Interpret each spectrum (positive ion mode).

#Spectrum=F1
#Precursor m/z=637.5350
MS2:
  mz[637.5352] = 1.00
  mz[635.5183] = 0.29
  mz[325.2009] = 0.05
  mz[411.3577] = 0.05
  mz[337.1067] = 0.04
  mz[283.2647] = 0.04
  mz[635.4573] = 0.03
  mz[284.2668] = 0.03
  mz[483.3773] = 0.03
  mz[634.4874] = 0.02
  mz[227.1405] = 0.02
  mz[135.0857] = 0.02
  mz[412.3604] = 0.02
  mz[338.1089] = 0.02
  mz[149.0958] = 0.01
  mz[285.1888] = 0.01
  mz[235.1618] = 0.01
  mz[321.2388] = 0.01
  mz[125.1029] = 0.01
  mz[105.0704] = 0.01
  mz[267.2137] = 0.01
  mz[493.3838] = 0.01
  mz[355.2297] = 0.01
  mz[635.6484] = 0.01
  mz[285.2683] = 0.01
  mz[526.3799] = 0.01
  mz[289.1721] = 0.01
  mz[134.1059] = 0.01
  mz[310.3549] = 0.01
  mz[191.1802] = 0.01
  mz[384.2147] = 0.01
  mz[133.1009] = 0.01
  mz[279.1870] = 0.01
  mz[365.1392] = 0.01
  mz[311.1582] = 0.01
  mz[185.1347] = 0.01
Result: Ion formula probably C39H73O6+. A better scan would help confirm this. Retention 676 s.

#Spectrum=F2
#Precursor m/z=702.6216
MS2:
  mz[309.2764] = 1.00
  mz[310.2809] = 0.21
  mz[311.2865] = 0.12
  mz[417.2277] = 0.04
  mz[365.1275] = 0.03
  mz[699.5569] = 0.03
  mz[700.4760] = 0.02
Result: Ion formula probably C41H84NO7+. Estimated probability 0.55. Retention 676 s.

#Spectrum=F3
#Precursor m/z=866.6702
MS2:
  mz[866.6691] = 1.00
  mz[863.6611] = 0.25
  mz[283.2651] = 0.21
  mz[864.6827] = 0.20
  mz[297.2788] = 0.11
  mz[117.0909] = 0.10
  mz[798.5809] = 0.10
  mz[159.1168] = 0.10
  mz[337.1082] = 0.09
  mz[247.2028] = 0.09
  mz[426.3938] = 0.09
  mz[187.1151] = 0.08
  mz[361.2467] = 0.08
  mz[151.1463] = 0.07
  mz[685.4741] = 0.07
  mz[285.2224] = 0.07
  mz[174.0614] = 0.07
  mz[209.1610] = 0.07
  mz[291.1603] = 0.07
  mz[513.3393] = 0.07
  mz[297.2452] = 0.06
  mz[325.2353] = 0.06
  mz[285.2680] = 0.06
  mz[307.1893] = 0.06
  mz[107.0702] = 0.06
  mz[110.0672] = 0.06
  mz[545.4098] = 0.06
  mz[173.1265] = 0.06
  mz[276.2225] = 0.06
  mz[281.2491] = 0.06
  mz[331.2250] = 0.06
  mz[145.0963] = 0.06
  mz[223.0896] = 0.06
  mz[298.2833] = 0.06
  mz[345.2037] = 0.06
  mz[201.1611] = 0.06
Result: Ion formula probably C48H93NNaO10+. This ion alone may not settle the call. Retention 678 s.

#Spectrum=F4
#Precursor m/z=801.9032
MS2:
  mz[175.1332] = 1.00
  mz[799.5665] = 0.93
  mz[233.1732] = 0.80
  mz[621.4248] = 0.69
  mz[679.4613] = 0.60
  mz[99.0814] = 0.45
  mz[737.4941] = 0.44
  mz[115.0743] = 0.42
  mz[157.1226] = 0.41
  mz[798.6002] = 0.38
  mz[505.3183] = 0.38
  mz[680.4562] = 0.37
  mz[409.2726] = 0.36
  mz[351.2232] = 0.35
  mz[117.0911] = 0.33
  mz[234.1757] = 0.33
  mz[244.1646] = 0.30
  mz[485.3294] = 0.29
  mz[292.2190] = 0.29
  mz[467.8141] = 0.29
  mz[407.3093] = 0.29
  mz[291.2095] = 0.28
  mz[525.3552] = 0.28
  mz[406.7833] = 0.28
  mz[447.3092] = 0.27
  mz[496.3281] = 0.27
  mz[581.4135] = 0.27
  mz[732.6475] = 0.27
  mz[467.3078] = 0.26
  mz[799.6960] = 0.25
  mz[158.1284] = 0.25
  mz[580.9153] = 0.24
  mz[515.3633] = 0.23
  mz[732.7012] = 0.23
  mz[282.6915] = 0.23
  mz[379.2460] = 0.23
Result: Fragments with one fitting formula: 157.1226 C9H17O2+, 117.0911 C6H13O2+. Retention 678 s.

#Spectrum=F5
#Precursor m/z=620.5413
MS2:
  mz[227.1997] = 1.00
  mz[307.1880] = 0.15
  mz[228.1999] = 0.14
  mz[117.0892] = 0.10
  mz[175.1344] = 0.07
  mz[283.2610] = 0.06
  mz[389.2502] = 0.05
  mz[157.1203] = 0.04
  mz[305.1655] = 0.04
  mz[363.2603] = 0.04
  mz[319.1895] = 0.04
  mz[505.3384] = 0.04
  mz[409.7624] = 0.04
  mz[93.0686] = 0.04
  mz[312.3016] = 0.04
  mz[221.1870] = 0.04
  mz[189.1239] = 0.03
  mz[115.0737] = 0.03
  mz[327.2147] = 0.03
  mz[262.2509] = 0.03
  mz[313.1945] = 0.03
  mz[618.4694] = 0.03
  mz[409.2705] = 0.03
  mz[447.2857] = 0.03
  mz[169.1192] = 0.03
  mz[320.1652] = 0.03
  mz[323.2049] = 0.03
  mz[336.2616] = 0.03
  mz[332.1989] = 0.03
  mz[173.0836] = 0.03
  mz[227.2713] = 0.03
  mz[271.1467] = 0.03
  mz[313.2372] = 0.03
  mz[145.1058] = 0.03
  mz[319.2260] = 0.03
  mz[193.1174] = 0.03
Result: Ion formula probably C35H74NO7+. A better scan would help confirm this. Estimated probability 0.70. Retention 680 s.
Ranked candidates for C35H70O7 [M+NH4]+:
  CCCCCCCCCCCCCOCCOCCOCCOCCOCCOC(=O)CCCCCCCCCCC 0.37
  not listed 0.63

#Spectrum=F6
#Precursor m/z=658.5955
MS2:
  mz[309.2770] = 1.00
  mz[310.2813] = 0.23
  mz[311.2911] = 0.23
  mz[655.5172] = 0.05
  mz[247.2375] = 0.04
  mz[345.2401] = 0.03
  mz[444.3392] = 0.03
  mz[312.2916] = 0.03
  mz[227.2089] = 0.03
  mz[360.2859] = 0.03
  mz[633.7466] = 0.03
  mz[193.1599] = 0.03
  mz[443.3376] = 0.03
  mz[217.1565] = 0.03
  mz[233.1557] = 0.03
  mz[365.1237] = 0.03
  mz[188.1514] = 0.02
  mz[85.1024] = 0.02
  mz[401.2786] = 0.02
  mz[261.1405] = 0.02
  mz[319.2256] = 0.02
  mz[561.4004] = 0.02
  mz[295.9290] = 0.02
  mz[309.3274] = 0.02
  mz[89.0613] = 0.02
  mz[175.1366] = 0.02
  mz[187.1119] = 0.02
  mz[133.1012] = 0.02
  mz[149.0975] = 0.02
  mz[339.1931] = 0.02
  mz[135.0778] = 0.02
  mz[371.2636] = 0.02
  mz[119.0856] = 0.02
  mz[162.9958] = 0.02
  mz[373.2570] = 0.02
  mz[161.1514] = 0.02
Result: Ion formula probably C39H80NO6+. Estimated probability 0.59. Retention 682 s.
Ranked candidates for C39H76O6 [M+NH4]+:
  CCCCCCCCC=CCCCCCCCC(=O)OCCOCCOCCOCCOCCCCCCCCCCCCC (in silico) 0.15
  not listed 0.85

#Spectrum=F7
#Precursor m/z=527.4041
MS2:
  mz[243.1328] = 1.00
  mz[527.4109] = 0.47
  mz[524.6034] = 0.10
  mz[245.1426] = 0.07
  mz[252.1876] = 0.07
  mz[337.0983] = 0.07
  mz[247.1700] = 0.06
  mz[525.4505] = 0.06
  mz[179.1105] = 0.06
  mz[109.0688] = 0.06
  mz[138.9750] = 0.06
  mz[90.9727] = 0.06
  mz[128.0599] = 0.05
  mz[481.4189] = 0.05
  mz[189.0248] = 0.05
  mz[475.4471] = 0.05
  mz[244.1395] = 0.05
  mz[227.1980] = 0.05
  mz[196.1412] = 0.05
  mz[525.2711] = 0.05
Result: Ion formula probably C29H55N2O6+. A better scan would help confirm this. Estimated probability 0.71. Retention 682 s.

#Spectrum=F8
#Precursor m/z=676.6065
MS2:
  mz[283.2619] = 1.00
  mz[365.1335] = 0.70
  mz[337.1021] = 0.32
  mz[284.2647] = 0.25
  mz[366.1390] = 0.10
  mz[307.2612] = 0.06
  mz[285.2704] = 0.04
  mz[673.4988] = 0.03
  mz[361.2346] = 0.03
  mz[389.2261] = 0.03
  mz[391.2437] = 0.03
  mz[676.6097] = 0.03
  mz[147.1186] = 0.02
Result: [M+NH4]+ of C39H78O7; probably CCCCCCCCCCCCCCCC(=O)OCCOCCOCCOCCOCCOCCCCCCCCCCCCC or a near isomer. Retention 685 s.

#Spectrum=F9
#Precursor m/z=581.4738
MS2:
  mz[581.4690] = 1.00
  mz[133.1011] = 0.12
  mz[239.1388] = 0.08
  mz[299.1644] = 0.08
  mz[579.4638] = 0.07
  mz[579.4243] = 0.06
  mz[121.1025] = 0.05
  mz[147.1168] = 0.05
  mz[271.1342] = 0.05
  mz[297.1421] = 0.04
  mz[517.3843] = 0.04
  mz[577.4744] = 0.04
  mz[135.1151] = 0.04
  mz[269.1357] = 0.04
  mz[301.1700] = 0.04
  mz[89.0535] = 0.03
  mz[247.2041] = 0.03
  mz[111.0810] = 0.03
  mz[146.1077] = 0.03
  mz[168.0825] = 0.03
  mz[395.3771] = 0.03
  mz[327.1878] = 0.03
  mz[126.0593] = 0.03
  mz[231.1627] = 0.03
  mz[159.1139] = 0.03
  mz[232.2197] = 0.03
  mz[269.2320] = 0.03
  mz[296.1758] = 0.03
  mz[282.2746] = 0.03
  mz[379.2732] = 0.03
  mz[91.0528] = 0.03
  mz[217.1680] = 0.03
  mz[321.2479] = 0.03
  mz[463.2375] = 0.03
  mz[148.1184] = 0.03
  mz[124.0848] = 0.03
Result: Fragments with one fitting formula: 147.1168 C11H15+, 133.1011 C10H13+. Retention 685 s.

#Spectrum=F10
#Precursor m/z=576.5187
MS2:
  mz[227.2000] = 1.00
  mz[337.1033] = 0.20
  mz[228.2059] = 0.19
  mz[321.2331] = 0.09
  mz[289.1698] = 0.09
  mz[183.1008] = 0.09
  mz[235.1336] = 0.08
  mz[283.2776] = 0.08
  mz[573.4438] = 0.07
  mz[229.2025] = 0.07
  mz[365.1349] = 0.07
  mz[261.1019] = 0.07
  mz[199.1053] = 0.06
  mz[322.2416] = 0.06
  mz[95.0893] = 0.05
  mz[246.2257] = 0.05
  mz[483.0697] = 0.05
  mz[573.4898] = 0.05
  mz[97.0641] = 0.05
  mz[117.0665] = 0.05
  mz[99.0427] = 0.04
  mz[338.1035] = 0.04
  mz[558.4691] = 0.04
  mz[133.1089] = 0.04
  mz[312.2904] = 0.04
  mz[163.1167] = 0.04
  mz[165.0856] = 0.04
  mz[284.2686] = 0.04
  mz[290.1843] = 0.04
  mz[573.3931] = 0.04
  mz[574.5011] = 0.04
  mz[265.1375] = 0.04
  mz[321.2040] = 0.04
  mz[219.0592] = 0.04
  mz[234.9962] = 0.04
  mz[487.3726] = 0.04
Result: Ion C33H70NO6+, likely [M+NH4]+ of C33H66O6; structure open. A better scan would help confirm this. Estimated probability 0.85. Retention 685 s.
Ranked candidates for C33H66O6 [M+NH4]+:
  2-[2-[2-(2-tridecoxyethoxy)ethoxy]ethoxy]ethyl dodecanoate, CCCCCCCCCCCCCOCCOCCOCCOCCOC(=O)CCCCCCCCCCC 0.44
  not listed 0.56

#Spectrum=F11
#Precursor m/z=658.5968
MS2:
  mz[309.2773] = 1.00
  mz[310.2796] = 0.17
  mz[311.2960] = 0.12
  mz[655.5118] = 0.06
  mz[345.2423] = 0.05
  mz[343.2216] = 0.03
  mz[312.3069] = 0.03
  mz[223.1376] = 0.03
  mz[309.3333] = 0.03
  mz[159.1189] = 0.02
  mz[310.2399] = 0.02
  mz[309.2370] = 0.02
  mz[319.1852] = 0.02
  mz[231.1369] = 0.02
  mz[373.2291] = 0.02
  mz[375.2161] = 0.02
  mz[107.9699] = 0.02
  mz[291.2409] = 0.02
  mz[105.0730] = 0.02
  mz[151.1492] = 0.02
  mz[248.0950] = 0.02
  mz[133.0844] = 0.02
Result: Ion formula probably C39H80NO6+. Estimated probability 0.59. Retention 686 s.
Ranked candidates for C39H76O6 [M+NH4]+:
  CCCCCCCCC=CCCCCCCCC(=O)OCCOCCOCCOCCOCCCCCCCCCCCCC (in silico) 0.15
  not listed 0.85

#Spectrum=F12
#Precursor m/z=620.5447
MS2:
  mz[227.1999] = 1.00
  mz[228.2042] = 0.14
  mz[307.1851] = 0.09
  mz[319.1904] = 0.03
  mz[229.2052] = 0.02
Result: [M+NH4]+ of C35H70O7; a weak lead is CCCCCCCCCCCCCOCCOCCOCCOCCOCCOC(=O)CCCCCCCCCCC or something close to it. Estimated probability 0.59. Retention 689 s.
Ranked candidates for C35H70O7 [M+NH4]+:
  CCCCCCCCCCCCCOCCOCCOCCOCCOCCOC(=O)CCCCCCCCCCC 0.59
  not listed 0.41

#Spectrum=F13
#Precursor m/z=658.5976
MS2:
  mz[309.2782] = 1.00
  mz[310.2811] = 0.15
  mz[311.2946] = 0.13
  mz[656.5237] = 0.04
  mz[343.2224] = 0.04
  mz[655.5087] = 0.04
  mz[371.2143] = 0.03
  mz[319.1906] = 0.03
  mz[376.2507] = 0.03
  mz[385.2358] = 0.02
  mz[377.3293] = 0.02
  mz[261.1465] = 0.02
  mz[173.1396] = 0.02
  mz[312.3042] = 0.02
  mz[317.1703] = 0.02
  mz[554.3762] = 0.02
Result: Ion formula probably C39H80NO6+. Estimated probability 0.59. Retention 689 s.
Ranked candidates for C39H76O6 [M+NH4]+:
  CCCCCCCCC=CCCCCCCCC(=O)OCCOCCOCCOCCOCCCCCCCCCCCCC (in silico) 0.15
  not listed 0.85

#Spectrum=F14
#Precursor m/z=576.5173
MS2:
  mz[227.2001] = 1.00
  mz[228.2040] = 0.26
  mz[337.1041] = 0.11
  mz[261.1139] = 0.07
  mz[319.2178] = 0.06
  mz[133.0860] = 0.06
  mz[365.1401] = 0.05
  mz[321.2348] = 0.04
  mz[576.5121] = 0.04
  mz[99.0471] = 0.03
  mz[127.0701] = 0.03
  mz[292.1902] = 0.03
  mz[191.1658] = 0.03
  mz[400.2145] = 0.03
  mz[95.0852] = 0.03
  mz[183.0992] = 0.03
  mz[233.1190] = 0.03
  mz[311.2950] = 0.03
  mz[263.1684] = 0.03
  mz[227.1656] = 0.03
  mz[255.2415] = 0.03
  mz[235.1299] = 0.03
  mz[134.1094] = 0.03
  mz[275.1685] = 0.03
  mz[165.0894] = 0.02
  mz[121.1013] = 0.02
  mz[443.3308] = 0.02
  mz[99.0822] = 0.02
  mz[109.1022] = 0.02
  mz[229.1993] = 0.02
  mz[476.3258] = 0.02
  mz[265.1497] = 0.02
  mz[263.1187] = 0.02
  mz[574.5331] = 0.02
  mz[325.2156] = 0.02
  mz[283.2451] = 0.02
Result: Ion C33H70NO6+, likely [M+NH4]+ of C33H66O6; structure open. Estimated probability 0.88. Retention 689 s.
Ranked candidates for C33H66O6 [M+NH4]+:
  2-[2-[2-(2-tridecoxyethoxy)ethoxy]ethoxy]ethyl dodecanoate, CCCCCCCCCCCCCOCCOCCOCCOCCOC(=O)CCCCCCCCCCC 0.51
  not listed 0.49

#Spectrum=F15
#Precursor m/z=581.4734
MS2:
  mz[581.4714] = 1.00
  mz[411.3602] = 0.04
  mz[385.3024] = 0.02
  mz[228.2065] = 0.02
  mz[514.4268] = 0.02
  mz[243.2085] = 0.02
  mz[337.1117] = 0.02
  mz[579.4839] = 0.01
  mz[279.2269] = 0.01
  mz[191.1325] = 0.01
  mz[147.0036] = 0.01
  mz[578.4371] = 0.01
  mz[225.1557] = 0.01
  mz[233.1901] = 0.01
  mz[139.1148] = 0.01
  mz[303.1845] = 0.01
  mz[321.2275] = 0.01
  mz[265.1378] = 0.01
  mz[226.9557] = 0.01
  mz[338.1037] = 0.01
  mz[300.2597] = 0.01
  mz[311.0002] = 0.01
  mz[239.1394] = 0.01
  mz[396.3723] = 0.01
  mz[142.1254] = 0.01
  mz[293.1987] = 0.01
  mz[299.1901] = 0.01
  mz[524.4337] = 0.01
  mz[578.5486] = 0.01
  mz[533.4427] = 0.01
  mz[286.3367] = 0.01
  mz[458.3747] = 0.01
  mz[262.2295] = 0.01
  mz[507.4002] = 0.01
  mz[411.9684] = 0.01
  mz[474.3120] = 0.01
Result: Ion formula probably C33H66NaO6+. This ion alone may not settle the call. Retention 692 s.

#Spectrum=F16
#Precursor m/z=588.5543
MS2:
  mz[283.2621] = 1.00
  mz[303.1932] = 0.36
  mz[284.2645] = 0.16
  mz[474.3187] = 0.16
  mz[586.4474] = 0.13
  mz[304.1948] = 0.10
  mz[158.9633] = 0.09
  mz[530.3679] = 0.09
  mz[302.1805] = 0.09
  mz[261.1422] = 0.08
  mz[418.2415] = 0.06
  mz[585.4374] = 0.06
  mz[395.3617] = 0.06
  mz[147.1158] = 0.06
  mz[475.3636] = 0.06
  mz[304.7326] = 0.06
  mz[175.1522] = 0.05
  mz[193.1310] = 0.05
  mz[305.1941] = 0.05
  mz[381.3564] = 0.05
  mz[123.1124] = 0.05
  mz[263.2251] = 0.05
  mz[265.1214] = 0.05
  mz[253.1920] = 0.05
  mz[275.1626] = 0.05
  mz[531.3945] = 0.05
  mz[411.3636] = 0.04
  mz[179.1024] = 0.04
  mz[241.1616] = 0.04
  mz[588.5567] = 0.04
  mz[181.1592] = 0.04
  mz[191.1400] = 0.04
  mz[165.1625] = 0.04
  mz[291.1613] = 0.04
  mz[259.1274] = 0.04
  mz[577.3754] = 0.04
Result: Ion C35H74NO5+, likely [M+NH4]+ of C35H70O5; structure open. A better scan would help confirm this. Estimated probability 0.83. Retention 693 s.
Ranked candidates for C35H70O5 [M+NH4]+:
  2-[2-(2-tridecoxyethoxy)ethoxy]ethyl hexadecanoate, CCCCCCCCCCCCCCCC(=O)OCCOCCOCCOCCCCCCCCCCCCC 0.42
  not listed 0.58

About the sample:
Sample origin: Homo sapiens
Mass spectrometer: maXis
Study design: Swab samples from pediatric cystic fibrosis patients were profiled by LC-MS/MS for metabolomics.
Method: maXis LC-MS/MS
Clinical group: pediatric cystic fibrosis
Project: Pediatric CF samples
Repository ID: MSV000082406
